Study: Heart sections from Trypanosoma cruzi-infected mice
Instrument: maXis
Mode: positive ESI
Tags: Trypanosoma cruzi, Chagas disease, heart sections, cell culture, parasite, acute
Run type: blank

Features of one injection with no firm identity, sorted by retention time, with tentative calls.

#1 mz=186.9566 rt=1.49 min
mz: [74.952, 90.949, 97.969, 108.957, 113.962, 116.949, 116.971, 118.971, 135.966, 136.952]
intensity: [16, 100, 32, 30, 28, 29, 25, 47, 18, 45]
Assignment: Reads as inorganic or metal-containing ion. A better scan would help confirm this. Estimated probability 0.78.

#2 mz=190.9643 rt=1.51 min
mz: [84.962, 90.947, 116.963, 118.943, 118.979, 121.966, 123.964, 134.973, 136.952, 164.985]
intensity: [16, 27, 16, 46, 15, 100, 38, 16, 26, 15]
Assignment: Reads as inorganic or metal-containing ion. A better scan would help confirm this. Estimated probability 0.78.

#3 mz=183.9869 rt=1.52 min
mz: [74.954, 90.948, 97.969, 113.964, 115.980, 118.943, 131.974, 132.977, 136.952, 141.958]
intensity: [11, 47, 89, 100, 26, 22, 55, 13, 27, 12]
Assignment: Reads as inorganic or metal-containing ion. Estimated probability 0.80.

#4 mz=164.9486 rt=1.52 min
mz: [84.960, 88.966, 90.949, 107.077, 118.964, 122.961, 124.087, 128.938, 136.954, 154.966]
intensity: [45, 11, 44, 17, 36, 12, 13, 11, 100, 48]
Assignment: Reads as inorganic or metal-containing ion. Estimated probability 0.80.

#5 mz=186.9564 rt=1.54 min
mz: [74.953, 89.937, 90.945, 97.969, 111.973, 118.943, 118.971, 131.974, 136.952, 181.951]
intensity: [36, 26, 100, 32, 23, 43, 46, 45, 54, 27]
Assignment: Reads as inorganic or metal-containing ion. A better scan would help confirm this. Estimated probability 0.78.

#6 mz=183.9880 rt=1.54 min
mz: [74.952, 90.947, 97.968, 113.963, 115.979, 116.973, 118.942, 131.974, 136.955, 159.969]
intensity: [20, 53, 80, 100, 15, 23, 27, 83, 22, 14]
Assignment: Reads as inorganic or metal-containing ion. Estimated probability 0.80.

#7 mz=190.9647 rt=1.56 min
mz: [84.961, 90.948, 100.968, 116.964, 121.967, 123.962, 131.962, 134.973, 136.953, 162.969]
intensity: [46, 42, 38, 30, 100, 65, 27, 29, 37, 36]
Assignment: Reads as inorganic or metal-containing ion. A better scan would help confirm this. Estimated probability 0.78.

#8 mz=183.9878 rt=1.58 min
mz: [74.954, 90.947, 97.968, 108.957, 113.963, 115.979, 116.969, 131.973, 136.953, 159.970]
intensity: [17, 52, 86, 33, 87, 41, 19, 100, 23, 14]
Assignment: Reads as inorganic or metal-containing ion. Estimated probability 0.80.
